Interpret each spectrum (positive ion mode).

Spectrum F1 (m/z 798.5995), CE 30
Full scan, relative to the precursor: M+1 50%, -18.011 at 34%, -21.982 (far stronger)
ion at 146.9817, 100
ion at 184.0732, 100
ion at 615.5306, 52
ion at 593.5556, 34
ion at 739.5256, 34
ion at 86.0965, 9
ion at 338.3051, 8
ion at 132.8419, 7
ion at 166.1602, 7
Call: The ion is C45H85NO8P+. This scan alone may not settle the call. RT = 15.9 min

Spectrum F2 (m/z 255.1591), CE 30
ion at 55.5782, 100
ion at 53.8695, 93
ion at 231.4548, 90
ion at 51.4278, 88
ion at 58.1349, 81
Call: Best ion formula, uncertain: C14H23O4+. This scan alone may not settle the call. Much of the strong signal is not assigned to this ion. The spectrum may be mixed. RT = 15.9 min

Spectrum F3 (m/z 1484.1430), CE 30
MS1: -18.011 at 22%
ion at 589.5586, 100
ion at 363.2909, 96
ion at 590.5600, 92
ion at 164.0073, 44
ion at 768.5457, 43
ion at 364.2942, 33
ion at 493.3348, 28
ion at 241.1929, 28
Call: Best ion formula, uncertain: C84H161N2O14P2+. Another ion of the same compound would help confirm this. Much of the strong signal is not assigned to this ion. RT = 15.9 min

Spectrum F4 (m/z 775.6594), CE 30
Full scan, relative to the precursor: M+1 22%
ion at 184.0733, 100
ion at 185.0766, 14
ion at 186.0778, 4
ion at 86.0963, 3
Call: A weak lead: SM 39:1;O2, C44H89N2O6P, [M+H]+. The selected precursor is its M+2 isotope peak. RT = 15.9 min

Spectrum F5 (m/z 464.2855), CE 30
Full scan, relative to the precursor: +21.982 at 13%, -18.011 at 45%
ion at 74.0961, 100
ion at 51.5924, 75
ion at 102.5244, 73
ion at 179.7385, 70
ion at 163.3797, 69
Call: Best ion formula, uncertain: C22H42NO9+. Another ion of the same compound would help confirm this. Much of the strong signal is not assigned to this ion. RT = 15.9 min

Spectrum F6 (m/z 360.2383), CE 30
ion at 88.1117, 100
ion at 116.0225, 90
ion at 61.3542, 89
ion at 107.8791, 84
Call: Best ion formula, uncertain: C18H34NO6+. Another ion of the same compound would help confirm this. Much of the strong signal is not assigned to this ion. The spectrum may be mixed. RT = 15.9 min

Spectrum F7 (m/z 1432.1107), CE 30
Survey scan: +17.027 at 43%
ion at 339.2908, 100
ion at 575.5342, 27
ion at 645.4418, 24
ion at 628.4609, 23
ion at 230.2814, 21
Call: Best ion formula, uncertain: C80H157N2O14P2+. RT = 15.9 min

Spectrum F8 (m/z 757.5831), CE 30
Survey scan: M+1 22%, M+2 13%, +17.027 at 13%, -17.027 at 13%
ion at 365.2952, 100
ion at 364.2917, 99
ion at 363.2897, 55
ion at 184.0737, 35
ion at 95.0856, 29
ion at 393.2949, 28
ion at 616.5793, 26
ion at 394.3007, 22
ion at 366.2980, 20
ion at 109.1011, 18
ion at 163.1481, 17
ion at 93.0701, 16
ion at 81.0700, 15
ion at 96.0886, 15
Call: Best ion formula, uncertain: C42H82N2O7P+. Another ion of the same compound would help confirm this. RT = 15.9 min.
Fragment ions: m/z 616.5793 C37H79NO3P+; m/z 363.2897 C23H39O3+; m/z 184.0737 C5H15NO4P+; m/z 163.1481 C12H19+; m/z 109.1011 C8H13+; m/z 95.0856 C7H11+; m/z 93.0701 C7H9+; m/z 81.0700 C6H9+

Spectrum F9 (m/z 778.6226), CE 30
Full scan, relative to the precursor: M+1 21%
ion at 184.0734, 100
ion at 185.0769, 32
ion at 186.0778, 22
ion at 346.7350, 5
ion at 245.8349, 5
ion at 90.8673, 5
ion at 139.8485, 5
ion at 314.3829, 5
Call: Likely the lipid PC 35:0 (C43H86NO8P, [M+H]+). The selected precursor is its M+2 isotope peak. RT = 15.9 min

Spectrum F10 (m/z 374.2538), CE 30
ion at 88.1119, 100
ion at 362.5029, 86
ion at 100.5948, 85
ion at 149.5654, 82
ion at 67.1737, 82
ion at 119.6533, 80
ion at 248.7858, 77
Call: Best ion formula, uncertain: C19H36NO6+. This scan alone may not settle the call. Much of the strong signal is not assigned to this ion. The spectrum may be mixed. RT = 15.9 min

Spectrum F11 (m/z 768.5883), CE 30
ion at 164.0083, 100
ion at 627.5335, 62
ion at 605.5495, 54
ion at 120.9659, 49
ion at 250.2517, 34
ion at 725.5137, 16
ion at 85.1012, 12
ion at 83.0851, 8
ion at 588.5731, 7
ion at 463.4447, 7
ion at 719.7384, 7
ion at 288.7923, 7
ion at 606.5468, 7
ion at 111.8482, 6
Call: Best ion formula, uncertain: C44H83NO7P+. This scan alone may not settle the call. The spectrum may be mixed. RT = 15.9 min

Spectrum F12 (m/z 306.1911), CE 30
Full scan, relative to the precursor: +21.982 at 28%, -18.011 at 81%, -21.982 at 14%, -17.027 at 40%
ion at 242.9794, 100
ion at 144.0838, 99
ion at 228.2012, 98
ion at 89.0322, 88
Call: Best ion formula, uncertain: C14H28NO6+. Another ion of the same compound would help confirm this. Much of the strong signal is not assigned to this ion. RT = 15.9 min

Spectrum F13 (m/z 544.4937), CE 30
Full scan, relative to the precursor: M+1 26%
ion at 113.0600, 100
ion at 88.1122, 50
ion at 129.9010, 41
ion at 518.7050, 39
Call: Best ion formula, uncertain: C32H66NO5+. RT = 15.9 min.
Fragment ions: m/z 113.0600 C6H9O2+; m/z 88.1122 C5H14N+

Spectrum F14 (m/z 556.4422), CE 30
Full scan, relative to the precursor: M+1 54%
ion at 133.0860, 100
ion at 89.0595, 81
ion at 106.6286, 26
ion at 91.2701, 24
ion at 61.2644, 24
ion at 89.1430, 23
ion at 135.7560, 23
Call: Tentatively Octaethylene glycol monododecyl ether, CCCCCCCCCCCCOCCOCCOCCOCCOCCOCCOCCOCCO or a related isomer (C28H58O9, [M+NH4]+). RT = 15.9 min.
Structure candidates for C28H58O9 [M+NH4]+, most likely first: Octaethylene glycol monododecyl ether, CCCCCCCCCCCCOCCOCCOCCOCCOCCOCCOCCOCCO 37%; something else 63%
Fragment ions: m/z 133.0860 C6H13O3+; m/z 89.0595 C4H9O2+

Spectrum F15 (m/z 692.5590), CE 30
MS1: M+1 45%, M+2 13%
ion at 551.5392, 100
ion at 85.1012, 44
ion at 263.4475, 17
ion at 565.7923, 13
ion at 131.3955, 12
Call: Best ion formula, uncertain: C38H79NO7P+. Likely class: Glycerophospholipids. RT = 15.9 min.
Fragment ions: m/z 551.5392 C36H71O3+; m/z 85.1012 C6H13+

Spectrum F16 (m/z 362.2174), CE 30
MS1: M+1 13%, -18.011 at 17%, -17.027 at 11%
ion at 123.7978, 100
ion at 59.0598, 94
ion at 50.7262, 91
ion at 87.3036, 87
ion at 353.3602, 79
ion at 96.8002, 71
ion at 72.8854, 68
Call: Best ion formula, uncertain: C17H32NO7+. This scan alone may not settle the call. Much of the strong signal is not assigned to this ion. RT = 15.9 min

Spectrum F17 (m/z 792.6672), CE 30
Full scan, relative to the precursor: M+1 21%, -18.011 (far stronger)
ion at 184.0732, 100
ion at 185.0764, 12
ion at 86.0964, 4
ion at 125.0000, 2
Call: Best ion formula, uncertain: C44H92N2O7P+. The selected precursor is its M+1 isotope peak. RT = 15.9 min

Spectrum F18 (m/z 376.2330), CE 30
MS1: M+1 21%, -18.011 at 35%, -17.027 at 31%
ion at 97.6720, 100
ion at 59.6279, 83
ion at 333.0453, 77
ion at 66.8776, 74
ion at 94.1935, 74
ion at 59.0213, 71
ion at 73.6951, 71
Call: Best ion formula, uncertain: C18H34NO7+. This scan alone may not settle the call. Much of the strong signal is not assigned to this ion. RT = 15.9 min

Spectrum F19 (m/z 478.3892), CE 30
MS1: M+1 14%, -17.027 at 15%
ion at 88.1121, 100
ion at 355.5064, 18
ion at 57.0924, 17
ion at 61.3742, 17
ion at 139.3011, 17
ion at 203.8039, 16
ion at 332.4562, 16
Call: The ion is C29H52NO4+. This scan alone may not settle the call. Much of the strong signal is not assigned to this ion. RT = 15.9 min

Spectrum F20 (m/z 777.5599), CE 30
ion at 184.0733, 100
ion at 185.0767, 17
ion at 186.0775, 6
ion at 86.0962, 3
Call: Best ion formula, uncertain: C45H79NO7P+. The spectrum may be mixed. RT = 15.9 min

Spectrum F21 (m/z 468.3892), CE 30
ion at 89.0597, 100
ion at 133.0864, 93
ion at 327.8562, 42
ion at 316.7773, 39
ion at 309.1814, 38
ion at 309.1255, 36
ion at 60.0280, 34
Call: Tentatively Hexaethylene glycol monododecyl ether, CCCCCCCCCCCCOCCOCCOCCOCCOCCOCCO or a related isomer (C24H50O7, [M+NH4]+). This scan alone may not settle the call. RT = 15.9 min.
Structure candidates for C24H50O7 [M+NH4]+, most likely first: Hexaethylene glycol monododecyl ether, CCCCCCCCCCCCOCCOCCOCCOCCOCCOCCO 29%; something else 71%

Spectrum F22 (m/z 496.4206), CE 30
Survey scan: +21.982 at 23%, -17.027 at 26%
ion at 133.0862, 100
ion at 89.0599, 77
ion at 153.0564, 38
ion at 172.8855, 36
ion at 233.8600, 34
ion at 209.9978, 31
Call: Best ion formula, uncertain: C26H58NO7+. RT = 15.9 min.
Structure candidates for C26H54O7 [M+NH4]+, most likely first: 3,6,9,12,15,18-Hexaoxadotriacontan-1-ol, CCCCCCCCCCCCCCOCCOCCOCCOCCOCCOCCO 16%; something else 84%

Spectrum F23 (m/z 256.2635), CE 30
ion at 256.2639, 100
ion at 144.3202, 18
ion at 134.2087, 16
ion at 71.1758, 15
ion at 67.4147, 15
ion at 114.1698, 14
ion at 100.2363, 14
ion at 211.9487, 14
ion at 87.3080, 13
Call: Best ion formula, uncertain: C16H34NO+. May be an in-source fragment. Much of the strong signal is not assigned to this ion. RT = 15.9 min

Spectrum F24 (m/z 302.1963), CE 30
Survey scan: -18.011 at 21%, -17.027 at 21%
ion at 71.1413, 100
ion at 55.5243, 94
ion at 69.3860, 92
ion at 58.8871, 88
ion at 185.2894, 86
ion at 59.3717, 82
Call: Best ion formula, uncertain: C15H28NO5+. This scan alone may not settle the call. Much of the strong signal is not assigned to this ion. RT = 15.9 min

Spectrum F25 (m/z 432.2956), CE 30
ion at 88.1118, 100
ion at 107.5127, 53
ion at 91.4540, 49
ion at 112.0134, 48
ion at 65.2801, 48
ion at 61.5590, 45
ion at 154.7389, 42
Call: Best ion formula, uncertain: C22H42NO7+. This scan alone may not settle the call. Much of the strong signal is not assigned to this ion. The spectrum may be mixed. RT = 15.9 min

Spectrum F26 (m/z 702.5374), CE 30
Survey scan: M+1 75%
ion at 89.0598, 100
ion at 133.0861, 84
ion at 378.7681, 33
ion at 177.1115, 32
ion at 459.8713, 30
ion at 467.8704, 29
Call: Likely formula C35H72O12 ([M+NH4]+, ion C35H76NO12+). RT = 15.9 min.
Structure candidates for C35H72O12 [M+NH4]+, most likely first: CCCCCCCCCCCCCOCCOCCOCCOCCOCCOCCOCCOCCOCCOCCOCCO 49%; CC(C)CCCCCCCCCCOCCOCCOCCOCCOCCOCCOCCOCCOCCOCCOCCO 3%; something else 48%
Fragment ions: m/z 177.1115 C8H17O4+; m/z 133.0861 C6H13O3+; m/z 89.0598 C4H9O2+

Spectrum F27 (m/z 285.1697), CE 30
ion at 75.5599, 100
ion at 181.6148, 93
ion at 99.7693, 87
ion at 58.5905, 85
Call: Best ion formula, uncertain: C15H25O5+. Another ion of the same compound would help confirm this. Much of the strong signal is not assigned to this ion. The spectrum may be mixed. RT = 15.9 min

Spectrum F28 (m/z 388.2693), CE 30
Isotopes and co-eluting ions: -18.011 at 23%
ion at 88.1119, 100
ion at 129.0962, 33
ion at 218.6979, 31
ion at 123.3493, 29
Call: Best ion formula, uncertain: C20H38NO6+. Another ion of the same compound would help confirm this. RT = 15.9 min.
Fragment ions: m/z 88.1119 C5H14N+

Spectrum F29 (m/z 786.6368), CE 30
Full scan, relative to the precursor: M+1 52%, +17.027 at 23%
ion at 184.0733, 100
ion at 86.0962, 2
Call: Best ion formula, uncertain: C45H89NO7P+. RT = 15.9 min.
Fragment ions: m/z 184.0733 C5H15NO4P+

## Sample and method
Acquired on: Thermo Orbitrap ID-X Tribrid
Study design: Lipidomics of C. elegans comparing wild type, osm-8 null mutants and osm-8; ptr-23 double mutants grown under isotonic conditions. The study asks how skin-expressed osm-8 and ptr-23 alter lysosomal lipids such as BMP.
Sample: run type: pooled QC; method: positive mode lipidomics, C18; material: Worms; chromatography: Reversed phase; Thermo Accucore Vanquish C18+ UHPLC (100 x 2.1mm, 1.5um)
Project: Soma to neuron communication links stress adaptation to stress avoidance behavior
